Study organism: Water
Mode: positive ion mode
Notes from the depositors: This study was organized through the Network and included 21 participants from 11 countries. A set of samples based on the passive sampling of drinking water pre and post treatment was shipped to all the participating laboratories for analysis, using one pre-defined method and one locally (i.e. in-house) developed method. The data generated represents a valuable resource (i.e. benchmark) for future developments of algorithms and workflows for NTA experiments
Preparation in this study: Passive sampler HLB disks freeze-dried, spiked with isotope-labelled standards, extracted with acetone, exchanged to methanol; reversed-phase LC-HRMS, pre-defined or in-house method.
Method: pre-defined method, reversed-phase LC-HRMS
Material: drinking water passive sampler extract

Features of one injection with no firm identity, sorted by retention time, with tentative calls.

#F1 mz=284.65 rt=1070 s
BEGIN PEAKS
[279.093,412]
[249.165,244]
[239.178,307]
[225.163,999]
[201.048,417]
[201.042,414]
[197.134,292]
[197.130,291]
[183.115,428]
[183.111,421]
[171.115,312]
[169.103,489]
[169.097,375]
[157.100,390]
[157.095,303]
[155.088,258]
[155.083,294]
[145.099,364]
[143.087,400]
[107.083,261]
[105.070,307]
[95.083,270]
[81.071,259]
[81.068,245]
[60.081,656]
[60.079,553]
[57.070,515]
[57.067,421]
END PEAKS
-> Low-mass fragments fit 60.081 C3H10N+, 57.070 C4H9+.

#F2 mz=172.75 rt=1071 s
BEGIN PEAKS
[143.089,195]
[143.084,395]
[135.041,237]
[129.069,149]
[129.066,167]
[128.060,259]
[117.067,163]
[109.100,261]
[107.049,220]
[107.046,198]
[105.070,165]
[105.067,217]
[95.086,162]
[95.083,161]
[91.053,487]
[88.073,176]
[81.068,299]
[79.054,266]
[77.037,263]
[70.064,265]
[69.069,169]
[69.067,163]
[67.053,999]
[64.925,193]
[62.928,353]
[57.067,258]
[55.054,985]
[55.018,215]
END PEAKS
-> Unknown.

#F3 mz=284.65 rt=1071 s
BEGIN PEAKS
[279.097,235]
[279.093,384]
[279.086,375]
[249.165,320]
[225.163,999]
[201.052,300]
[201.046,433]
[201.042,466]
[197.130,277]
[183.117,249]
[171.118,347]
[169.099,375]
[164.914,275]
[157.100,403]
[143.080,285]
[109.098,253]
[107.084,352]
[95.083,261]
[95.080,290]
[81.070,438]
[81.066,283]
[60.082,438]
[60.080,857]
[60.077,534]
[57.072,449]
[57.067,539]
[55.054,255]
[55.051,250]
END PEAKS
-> Low-mass fragments fit 81.070 C6H9+.

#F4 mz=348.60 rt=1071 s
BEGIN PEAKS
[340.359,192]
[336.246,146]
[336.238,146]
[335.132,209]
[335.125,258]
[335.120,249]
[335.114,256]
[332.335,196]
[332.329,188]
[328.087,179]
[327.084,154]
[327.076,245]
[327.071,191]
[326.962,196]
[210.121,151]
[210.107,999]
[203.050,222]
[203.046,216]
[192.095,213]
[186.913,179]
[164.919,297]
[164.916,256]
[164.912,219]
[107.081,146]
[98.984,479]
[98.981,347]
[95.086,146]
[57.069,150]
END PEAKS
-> Low-mass fragments fit 107.081 C3H11N2O2+, 95.086 C7H11+, 57.069 C4H9+.

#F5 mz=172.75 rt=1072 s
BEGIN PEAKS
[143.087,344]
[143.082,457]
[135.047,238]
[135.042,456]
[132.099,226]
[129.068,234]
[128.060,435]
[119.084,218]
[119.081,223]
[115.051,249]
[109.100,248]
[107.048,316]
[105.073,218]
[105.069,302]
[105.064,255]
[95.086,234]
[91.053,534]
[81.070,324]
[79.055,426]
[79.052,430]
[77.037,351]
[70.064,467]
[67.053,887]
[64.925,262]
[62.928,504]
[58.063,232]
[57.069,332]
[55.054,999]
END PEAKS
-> Unknown.

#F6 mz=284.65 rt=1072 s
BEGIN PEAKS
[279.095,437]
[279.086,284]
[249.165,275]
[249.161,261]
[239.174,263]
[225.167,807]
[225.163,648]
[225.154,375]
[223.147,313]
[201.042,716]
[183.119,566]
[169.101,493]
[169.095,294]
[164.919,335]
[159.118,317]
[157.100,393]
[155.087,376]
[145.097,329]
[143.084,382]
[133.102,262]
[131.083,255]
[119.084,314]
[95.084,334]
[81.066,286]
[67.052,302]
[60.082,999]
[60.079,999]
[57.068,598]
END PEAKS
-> No confident match or formula.

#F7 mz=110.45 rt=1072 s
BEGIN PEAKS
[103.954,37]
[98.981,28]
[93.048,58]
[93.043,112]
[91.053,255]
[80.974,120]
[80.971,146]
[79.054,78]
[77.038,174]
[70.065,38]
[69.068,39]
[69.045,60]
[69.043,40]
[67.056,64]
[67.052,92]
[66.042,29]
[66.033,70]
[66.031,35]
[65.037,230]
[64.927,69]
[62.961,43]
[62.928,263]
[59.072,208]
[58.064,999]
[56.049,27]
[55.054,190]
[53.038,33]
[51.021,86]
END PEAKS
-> Unknown.

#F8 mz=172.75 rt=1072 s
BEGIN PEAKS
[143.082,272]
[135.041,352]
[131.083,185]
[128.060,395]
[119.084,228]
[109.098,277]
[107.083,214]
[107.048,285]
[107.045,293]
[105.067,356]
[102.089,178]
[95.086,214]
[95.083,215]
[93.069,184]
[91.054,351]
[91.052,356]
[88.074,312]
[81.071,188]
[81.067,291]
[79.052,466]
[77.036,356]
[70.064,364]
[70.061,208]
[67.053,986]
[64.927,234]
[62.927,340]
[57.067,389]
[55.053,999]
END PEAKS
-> Unassigned.
